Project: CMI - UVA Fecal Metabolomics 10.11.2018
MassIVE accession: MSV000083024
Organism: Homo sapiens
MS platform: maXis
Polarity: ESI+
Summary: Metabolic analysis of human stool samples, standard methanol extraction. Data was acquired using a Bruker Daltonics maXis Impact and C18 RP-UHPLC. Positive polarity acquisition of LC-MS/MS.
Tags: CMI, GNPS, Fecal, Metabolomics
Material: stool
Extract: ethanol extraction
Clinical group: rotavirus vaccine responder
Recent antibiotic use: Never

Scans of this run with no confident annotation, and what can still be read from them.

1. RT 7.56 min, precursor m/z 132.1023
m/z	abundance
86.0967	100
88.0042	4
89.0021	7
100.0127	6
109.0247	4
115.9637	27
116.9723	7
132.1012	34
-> Tentatively Leucine, CC(C)CC(N)C(=O)O or a related isomer (C6H13NO2, [M+H]+). Likely class: Carboxylic acids and derivatives. Estimated probability 0.51.
Peaks:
- 86.0967 C5H12N+ (CH2O2 lost)
- 132.1012 C6H14NO2+ precursor
Chance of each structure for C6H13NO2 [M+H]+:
- Leucine, CC(C)CC(N)C(=O)O: 0.51
- Isoleucine, CCC(C)C(N)C(=O)O: 0.07
- something else: 0.42

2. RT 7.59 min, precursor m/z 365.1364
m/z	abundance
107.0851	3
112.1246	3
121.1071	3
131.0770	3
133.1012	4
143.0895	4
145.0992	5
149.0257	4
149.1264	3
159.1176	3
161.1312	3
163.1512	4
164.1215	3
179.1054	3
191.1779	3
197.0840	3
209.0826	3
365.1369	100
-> Best ion formula, uncertain: C20H22NaO5+.

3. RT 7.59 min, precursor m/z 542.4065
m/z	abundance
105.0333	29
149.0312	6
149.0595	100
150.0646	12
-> Best ion formula, uncertain: C30H56NO7+. Likely class: Benzene and substituted derivatives. Estimated probability 0.87.
Peaks:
- 105.0333 C7H5O+
- 149.0595 C9H9O2+

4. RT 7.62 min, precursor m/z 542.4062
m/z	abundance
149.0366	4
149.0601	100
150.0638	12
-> Best ion formula, uncertain: C30H56NO7+. Estimated probability 0.88.
Peaks:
- 149.0601 C9H9O2+

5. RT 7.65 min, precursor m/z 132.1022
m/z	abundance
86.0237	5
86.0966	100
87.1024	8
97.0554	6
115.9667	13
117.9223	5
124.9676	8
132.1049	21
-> Tentatively Leucine, CC(C)CC(N)C(=O)O or a related isomer (C6H13NO2, [M+H]+). Likely class: Carboxylic acids and derivatives. Estimated probability 0.51.
Peaks:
- 86.0966 C5H12N+ (CH2O2 lost)
Chance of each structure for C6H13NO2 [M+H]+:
- Leucine, CC(C)CC(N)C(=O)O: 0.51
- Isoleucine, CCC(C)C(N)C(=O)O: 0.07
- something else: 0.42

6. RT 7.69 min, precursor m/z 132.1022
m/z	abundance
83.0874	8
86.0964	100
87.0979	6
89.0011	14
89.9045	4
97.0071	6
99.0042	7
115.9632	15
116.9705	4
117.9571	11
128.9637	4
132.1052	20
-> Tentatively Leucine, CC(C)CC(N)C(=O)O or a related isomer (C6H13NO2, [M+H]+). Likely class: Carboxylic acids and derivatives. Estimated probability 0.51.
Peaks:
- 86.0964 C5H12N+ (CH2O2 lost)
Chance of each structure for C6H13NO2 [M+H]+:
- Leucine, CC(C)CC(N)C(=O)O: 0.51
- Isoleucine, CCC(C)C(N)C(=O)O: 0.07
- something else: 0.42

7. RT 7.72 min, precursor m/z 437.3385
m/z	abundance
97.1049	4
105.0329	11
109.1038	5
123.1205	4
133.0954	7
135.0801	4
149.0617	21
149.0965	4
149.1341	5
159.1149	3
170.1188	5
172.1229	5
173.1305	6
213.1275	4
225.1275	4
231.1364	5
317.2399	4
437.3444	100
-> Low-mass fragments fit 149.0965 C10H13O+. No formula scored well. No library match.

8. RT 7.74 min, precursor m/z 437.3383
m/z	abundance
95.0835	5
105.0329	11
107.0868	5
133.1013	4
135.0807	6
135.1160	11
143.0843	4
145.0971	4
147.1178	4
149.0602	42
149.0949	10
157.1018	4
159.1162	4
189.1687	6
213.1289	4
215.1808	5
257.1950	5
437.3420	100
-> Low-mass fragments fit 157.1018 C12H13+, 147.1178 C11H15+, 145.0971 C6H13N2O2+, 135.0807 C9H11O+, 133.1013 C10H13+. Formula candidates: C25H45N2O4+ (score 0.23, explains 50%). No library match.

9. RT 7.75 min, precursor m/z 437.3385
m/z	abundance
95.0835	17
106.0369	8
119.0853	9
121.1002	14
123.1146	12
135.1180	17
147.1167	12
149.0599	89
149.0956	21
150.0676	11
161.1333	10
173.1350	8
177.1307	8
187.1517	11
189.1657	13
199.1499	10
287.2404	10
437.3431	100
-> Low-mass fragments fit 161.1333 C12H17+, 147.1167 C11H15+, 119.0853 C9H11+. No formula scored well. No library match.

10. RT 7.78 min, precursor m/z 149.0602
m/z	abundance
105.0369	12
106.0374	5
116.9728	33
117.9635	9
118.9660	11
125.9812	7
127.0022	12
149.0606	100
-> Likely inorganic or metal-containing ion. Estimated probability 0.80.

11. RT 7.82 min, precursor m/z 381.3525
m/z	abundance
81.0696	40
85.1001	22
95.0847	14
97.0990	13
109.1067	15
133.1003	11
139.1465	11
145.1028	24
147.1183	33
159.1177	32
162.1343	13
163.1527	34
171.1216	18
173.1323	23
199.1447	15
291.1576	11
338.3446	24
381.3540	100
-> Best ion formula, uncertain: C28H45+.

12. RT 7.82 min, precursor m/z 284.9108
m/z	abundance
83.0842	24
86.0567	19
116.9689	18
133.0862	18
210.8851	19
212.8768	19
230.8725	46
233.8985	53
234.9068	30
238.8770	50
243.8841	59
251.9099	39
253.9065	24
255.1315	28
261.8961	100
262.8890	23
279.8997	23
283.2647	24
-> Likely inorganic or metal-containing ion. Estimated probability 0.65.

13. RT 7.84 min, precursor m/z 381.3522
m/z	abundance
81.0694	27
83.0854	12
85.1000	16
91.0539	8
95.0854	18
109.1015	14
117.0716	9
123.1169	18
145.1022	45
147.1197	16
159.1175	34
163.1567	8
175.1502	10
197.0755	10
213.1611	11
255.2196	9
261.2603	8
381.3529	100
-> Best ion formula, uncertain: C28H45+.

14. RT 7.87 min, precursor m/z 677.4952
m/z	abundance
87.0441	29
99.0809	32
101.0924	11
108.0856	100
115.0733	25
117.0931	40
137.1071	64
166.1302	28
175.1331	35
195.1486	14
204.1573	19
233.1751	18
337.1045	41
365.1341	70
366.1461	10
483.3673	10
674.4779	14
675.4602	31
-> Low-mass fragments fit 137.1071 C8H13N2+, 99.0809 C6H11O+, 87.0441 C4H7O2+. No formula scored well. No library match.

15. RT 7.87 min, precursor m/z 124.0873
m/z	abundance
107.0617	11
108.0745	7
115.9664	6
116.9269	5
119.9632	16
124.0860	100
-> C6H10N3+; most likely C6H9N3 as [M+H]+. No structure assigned.

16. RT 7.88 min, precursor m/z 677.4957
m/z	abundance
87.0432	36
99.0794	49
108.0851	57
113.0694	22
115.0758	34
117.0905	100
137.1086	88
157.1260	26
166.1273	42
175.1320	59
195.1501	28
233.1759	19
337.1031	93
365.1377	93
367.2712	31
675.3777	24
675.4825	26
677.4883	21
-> Low-mass fragments fit 115.0758 C6H11O2+. No formula scored well. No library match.

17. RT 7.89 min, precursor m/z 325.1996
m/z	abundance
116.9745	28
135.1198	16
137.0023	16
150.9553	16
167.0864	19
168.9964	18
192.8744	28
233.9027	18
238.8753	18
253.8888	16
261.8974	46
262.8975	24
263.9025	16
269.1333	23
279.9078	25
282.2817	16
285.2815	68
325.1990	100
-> No formula scored well. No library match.

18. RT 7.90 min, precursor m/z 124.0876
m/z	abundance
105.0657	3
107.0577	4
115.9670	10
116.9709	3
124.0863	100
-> Best ion formula, uncertain: C6H10N3+.

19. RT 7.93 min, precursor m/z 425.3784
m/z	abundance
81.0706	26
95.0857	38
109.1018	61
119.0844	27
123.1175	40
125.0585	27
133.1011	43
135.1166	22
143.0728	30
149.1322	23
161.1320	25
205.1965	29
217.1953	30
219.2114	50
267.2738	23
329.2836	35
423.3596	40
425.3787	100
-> Composition C30H49O+; not identified further.

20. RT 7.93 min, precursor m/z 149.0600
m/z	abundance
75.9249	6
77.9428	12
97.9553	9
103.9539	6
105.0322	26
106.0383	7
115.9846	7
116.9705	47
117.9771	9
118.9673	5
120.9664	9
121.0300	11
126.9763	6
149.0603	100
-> C9H9O2+; most likely C9H8O2 as [M+H]+. No structure assigned.

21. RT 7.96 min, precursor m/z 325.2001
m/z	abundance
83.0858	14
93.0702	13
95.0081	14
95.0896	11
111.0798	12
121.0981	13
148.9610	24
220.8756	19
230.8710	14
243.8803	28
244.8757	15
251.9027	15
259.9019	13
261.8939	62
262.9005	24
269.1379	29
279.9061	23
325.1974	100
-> Neutral losses: C4H8 to 269.1379. Low-mass fragments fit 93.0702 C7H9+, 83.0858 C6H11+. No formula scored well. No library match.

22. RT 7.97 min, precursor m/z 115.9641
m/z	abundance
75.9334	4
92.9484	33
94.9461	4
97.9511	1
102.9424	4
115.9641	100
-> Likely inorganic or metal-containing ion. Estimated probability 0.65.

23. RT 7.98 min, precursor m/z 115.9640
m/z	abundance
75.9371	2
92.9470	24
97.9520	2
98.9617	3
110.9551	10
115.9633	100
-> Likely inorganic or metal-containing ion. Estimated probability 0.65.

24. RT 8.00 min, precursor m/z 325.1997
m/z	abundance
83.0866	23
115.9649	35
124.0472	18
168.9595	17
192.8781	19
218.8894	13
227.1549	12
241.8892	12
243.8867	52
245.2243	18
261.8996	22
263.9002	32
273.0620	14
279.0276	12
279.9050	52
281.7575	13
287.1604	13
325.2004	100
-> No formula scored well. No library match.

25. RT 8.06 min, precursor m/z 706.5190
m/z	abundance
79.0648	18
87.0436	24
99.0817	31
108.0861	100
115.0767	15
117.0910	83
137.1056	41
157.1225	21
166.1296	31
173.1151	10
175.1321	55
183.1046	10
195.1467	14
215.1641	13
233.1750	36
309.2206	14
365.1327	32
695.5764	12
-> Low-mass fragments fit 157.1225 C9H17O2+, 87.0436 C4H7O2+. No formula scored well. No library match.
